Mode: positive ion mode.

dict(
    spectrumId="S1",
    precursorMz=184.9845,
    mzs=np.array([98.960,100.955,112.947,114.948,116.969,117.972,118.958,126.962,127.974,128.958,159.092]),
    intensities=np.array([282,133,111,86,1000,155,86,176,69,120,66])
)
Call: Likely inorganic or metal-containing ion. RT 680 s.

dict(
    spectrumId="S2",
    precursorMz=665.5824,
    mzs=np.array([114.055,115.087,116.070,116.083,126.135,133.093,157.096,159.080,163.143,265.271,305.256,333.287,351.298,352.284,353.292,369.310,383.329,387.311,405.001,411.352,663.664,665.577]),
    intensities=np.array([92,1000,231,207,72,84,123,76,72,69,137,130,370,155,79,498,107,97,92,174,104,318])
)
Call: Ion C40H77N2O5+, likely [M+H]+ of C40H76N2O5; structure open. RT 693 s.
Peak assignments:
  m/z 114.055 C5H8NO2+
  m/z 115.087 C5H11N2O+
  m/z 116.070 C5H10NO2+
  m/z 157.096 C7H13N2O2+
  m/z 159.080 C11H11O+
  m/z 163.143 C7H19N2O2+
  m/z 351.298 C21H39N2O2+
  m/z 352.284 C21H38NO3+
  m/z 369.310 C21H41N2O3+
  m/z 383.329 C22H43N2O3+
  m/z 387.311 C22H43O5+
  m/z 665.577 precursor
Chance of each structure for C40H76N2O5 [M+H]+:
  CCCCCCCCCC=CCCCCCCCC(=O)OC(CCCCCCCC)CCCCCCC(=O)NC(CCCN)C(=O)O (17%)
  CCCCCCCCCCCCCC(CC(=O)NC(CCCN)C(=O)O)OC(=O)CCCCCCCCCC1CC1CCCCCC (13%)
  CCCCCCCCC=CCCCCCCCC(=O)OC(CCCCCCCC)CCCCCCCC(=O)NC(CCCN)C(=O)O (5%)
  CCCCCCC1CC1CCCCCCCCCC(=O)OCCCCCCCCCCCCCCCC(=O)NC(CCCN)C(=O)O (4%)
  CCCCCCC=CCCCCCCCC(=O)OC(CCCCCCCCCC)CCCCCCCC(=O)NC(CCCN)C(=O)O (3%)
  none of these (58%)

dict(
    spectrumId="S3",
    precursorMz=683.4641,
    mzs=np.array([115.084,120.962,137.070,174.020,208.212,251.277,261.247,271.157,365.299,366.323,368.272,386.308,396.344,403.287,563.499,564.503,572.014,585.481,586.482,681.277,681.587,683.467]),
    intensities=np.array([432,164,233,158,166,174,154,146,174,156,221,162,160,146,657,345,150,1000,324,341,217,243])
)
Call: Best ion formula, uncertain: C36H69NaO8P+. A better scan would help confirm this. RT 674 s.

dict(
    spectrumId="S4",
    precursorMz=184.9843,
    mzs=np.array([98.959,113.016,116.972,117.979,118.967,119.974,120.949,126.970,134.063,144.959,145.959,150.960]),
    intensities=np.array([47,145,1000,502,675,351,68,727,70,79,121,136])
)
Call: Likely inorganic or metal-containing ion. RT 661 s.

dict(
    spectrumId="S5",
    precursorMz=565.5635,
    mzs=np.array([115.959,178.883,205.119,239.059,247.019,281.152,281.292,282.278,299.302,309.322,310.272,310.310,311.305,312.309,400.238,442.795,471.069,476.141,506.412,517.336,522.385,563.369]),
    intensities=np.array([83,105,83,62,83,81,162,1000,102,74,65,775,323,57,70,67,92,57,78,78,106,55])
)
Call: [M+H]+ of C36H72N2O2; a weak lead is N-[2-(hexadecanoylamino)ethyl]octadecanamide, CCCCCCCCCCCCCCCCCC(=O)NCCNC(=O)CCCCCCCCCCCCCCC or something close to it. A better scan would help confirm this. RT 688 s.
Peak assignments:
  m/z 282.278 C18H36NO+
  m/z 310.272 C19H36NO2+
  m/z 310.310 C20H40NO+
  m/z 311.305 C19H39N2O+
Chance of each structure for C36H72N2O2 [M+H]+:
  N-[2-(hexadecanoylamino)ethyl]octadecanamide, CCCCCCCCCCCCCCCCCC(=O)NCCNC(=O)CCCCCCCCCCCCCCC (69%)
  none of these (31%)

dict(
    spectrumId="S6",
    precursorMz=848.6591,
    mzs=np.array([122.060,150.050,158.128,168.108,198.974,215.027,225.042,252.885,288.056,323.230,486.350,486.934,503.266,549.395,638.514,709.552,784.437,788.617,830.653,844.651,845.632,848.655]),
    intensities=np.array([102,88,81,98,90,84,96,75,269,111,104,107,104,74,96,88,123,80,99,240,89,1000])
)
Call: Mass differences fit H2O to 830.653. By mass alone: 158.128 C7H16N3O+. No confident formula. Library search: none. RT 658 s.

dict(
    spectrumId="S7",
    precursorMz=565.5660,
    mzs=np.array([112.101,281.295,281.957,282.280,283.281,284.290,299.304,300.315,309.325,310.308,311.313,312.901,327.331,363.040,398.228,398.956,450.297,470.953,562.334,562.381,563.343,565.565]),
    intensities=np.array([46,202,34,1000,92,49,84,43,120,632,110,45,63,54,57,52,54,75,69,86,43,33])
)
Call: Likely N-[2-(hexadecanoylamino)ethyl]octadecanamide, CCCCCCCCCCCCCCCCCC(=O)NCCNC(=O)CCCCCCCCCCCCCCC or a close isomer (C36H72N2O2, [M+H]+). Class: Fatty Acyls. A better scan would help confirm this. RT 688 s.
Peak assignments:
  m/z 281.295 C18H37N2+
  m/z 282.280 C18H36NO+
  m/z 299.304 C18H39N2O+
  m/z 309.325 C20H41N2+
  m/z 310.308 C20H40NO+
  m/z 565.565 precursor
Chance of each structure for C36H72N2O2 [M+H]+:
  N-[2-(hexadecanoylamino)ethyl]octadecanamide, CCCCCCCCCCCCCCCCCC(=O)NCCNC(=O)CCCCCCCCCCCCCCC (73%)
  none of these (27%)

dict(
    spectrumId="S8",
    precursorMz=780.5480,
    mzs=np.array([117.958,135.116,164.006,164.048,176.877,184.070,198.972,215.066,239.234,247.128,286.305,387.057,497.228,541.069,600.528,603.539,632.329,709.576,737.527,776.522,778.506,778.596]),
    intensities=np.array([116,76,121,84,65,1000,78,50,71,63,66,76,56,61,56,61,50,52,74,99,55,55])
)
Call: Best ion formula, uncertain: C44H79NO8P+. RT 689 s.

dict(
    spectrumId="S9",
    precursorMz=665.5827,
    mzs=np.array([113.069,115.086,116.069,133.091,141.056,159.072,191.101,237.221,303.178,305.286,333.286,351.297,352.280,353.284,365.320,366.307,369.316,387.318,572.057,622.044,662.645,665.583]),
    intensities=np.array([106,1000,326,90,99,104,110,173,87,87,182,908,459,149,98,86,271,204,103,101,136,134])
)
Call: Ion C40H77N2O5+, likely [M+H]+ of C40H76N2O5; structure open. RT 694 s.

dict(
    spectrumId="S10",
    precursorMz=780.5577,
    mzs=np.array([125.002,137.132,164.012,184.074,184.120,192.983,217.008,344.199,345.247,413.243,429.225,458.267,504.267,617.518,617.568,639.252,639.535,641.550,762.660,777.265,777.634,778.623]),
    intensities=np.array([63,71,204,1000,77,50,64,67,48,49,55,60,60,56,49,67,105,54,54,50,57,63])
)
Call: Best ion formula, uncertain: C44H79NO8P+. A better scan would help confirm this. RT 642 s.
Peak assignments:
  m/z 137.132 C10H17+
  m/z 413.243 C22H38O5P+
  m/z 458.267 C23H41NO6P+
  m/z 504.267 C24H43NO8P+
  m/z 639.535 C42H71O4+
  m/z 641.550 C42H73O4+

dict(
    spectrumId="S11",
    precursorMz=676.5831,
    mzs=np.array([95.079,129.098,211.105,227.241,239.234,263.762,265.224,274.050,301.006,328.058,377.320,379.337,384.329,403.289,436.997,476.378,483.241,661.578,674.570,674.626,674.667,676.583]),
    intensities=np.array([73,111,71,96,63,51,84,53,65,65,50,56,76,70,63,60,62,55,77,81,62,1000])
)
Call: Best ion formula, uncertain: C40H79NNaO5+. Another ion of the same compound would help confirm this. RT 648 s.

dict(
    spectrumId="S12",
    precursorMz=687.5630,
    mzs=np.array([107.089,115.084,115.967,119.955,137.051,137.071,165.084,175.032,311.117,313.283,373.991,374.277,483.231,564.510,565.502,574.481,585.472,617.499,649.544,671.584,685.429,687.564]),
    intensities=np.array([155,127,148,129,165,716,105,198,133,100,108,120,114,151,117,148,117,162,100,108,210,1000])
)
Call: Best ion formula, uncertain: C40H76N2NaO5+. Another ion of the same compound would help confirm this. RT 690 s.

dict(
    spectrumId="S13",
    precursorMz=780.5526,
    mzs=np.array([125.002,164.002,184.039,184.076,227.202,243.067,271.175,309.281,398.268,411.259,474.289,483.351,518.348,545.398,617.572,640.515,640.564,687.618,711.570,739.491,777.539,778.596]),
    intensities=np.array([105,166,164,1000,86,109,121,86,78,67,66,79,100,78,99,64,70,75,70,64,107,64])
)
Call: Ion C44H79NO8P+, likely [M+H]+ of C44H78NO8P; structure open. RT 643 s.
Peak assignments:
  m/z 184.039 C11H6NO2+
  m/z 184.076 C12H10NO+
  m/z 309.281 C20H37O2+
  m/z 545.398 C30H58O6P+
  m/z 640.564 C42H74NO3+

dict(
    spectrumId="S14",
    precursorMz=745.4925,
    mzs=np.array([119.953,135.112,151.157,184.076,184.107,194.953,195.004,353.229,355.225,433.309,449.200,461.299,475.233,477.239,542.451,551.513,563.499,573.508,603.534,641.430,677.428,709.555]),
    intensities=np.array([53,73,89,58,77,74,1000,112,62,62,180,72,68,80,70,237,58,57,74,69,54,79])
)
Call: Best ion formula, uncertain: C38H75NaO10P+. A better scan would help confirm this. RT 709 s.
Peak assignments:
  m/z 433.309 C23H46O5P+
  m/z 603.534 C37H72NaO4+

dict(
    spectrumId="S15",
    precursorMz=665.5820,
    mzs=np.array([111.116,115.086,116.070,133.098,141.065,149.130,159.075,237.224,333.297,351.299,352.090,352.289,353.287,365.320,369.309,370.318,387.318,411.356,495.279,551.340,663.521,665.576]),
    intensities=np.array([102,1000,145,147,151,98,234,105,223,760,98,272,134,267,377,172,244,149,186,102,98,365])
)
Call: Best ion formula, uncertain: C40H77N2O5+. RT 628 s.
Peak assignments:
  m/z 111.116 C8H15+
  m/z 115.086 C5H11N2O+
  m/z 116.070 C5H10NO2+
  m/z 133.098 C5H13N2O2+
  m/z 141.065 C6H9N2O2+
  m/z 159.075 C6H11N2O3+
  m/z 333.297 C19H41O4+
  m/z 351.299 C21H39N2O2+
  m/z 365.320 C27H41+
  m/z 369.309 C21H41N2O3+
  m/z 411.356 C24H47N2O3+
  m/z 665.576 precursor
Chance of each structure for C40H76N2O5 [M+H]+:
  CCCCCCCCCCCCCC(CC(=O)NC(CCCN)C(=O)O)OC(=O)CCCCCCCCCC1CC1CCCCCC (18%)
  CCCCCCCCCC=CCCCCCCCC(=O)OC(CCCCCCCC)CCCCCCC(=O)NC(CCCN)C(=O)O (13%)
  CCCCCCCCC=CCCCCCCCC(=O)OC(CCCCCCCC)CCCCCCCC(=O)NC(CCCN)C(=O)O (4%)
  none of these (65%)

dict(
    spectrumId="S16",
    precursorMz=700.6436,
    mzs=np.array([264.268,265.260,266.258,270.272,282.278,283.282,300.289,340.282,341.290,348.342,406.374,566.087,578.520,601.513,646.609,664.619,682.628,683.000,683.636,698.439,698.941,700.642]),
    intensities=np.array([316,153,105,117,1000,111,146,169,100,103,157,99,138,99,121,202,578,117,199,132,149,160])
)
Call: A weak lead: Cer 42:0;O5, C42H85NO6, [M+H]+. RT 696 s.
Peak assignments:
  m/z 264.268 C18H34N+
  m/z 282.278 C18H36NO+
  m/z 300.289 C18H38NO2+
  m/z 340.282 C20H38NO3+
  m/z 646.609 C42H80NO3+ (loss of 3 H2O)
  m/z 664.619 C42H82NO4+ (loss of 2 H2O)
  m/z 682.628 C42H84NO5+ (loss of H2O)
  m/z 700.642 precursor

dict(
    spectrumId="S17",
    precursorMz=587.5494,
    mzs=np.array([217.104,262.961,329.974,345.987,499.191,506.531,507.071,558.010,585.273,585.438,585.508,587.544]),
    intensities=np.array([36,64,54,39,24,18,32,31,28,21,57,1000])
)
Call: Best ion formula, uncertain: C36H72N2NaO2+. Another ion of the same compound would help confirm this. RT 685 s.

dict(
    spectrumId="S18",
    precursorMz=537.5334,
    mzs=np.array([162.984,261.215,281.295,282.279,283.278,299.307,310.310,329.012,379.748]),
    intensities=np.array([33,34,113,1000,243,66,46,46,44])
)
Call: [M+H]+ of C34H68N2O2; a weak lead is N-[2-(hexadecanoylamino)ethyl]hexadecanamide, CCCCCCCCCCCCCCCC(=O)NCCNC(=O)CCCCCCCCCCCCCCC or something close to it. Class: Fatty Acyls. A better scan would help confirm this. RT 625 s.
Peak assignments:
  m/z 281.295 C18H37N2+
  m/z 282.279 C18H36NO+
  m/z 299.307 C18H39N2O+
  m/z 310.310 C20H40NO+
Chance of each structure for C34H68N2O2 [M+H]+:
  N-[2-(hexadecanoylamino)ethyl]hexadecanamide, CCCCCCCCCCCCCCCC(=O)NCCNC(=O)CCCCCCCCCCCCCCC (67%)
  none of these (33%)

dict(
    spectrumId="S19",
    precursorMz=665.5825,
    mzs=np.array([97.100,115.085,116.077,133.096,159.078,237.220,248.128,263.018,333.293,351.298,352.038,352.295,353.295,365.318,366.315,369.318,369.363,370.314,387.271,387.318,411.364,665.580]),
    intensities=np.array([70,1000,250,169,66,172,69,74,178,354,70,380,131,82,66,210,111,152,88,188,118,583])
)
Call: Best ion formula, uncertain: C40H77N2O5+. A better scan would help confirm this. RT 661 s.

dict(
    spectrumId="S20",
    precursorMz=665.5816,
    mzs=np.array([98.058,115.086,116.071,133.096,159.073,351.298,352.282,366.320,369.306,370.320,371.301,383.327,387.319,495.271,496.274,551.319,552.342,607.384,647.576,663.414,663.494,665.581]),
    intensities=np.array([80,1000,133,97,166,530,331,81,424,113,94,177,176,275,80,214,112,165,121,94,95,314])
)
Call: Best ion formula, uncertain: C40H77N2O5+. RT 627 s.
Peak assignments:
  m/z 115.086 C5H11N2O+
  m/z 116.071 C5H10NO2+
  m/z 133.096 C5H13N2O2+
  m/z 351.298 C21H39N2O2+
  m/z 352.282 C21H38NO3+
  m/z 383.327 C22H43N2O3+
  m/z 387.319 C21H43N2O4+
  m/z 647.576 C40H75N2O4+ (loss of H2O)
  m/z 665.581 precursor
Chance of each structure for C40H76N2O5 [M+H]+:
  CCCCCCCCCC=CCCCCCCCC(=O)OC(CCCCCCCC)CCCCCCC(=O)NC(CCCN)C(=O)O (15%)
  CCCCCCCCCCCCCC(CC(=O)NC(CCCN)C(=O)O)OC(=O)CCCCCCCCCC1CC1CCCCCC (13%)
  CCCCCCCCC=CCCCCCCCC(=O)OC(CCCCCCCC)CCCCCCCC(=O)NC(CCCN)C(=O)O (5%)
  none of these (67%)

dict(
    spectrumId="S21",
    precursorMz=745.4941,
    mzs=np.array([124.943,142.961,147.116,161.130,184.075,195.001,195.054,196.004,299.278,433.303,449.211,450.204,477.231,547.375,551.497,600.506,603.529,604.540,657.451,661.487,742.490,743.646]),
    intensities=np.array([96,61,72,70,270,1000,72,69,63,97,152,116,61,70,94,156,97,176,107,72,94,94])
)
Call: Best ion formula, uncertain: C38H75NaO10P+. Class: Glycerophospholipids. RT 614 s.
Peak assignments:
  m/z 147.116 C11H15+
  m/z 195.001 C3H9NaO6P+
  m/z 433.303 C21H47NaO5P+
  m/z 603.529 C37H72NaO4+

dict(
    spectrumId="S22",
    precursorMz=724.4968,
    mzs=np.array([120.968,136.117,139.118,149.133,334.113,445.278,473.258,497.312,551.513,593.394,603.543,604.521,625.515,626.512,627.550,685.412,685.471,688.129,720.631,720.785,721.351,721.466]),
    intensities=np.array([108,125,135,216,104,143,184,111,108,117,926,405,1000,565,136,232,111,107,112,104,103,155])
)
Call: Best ion formula, uncertain: C39H73NaO8P+. The selected precursor is its M+1 isotope peak. RT 642 s.

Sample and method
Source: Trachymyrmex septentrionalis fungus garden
MS platform: maXis
Extract: dichloromethane-methanol 2:1
Method: reverse phase C18, ESI positive, maXis Q-TOF
Latitude and longitude as deposited: 34.92 N, 79.35 W
Material: fungus garden
Study: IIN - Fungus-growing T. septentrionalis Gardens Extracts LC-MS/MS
Tags: Trachymyrmex septentrionalis, Fungus-growing ants
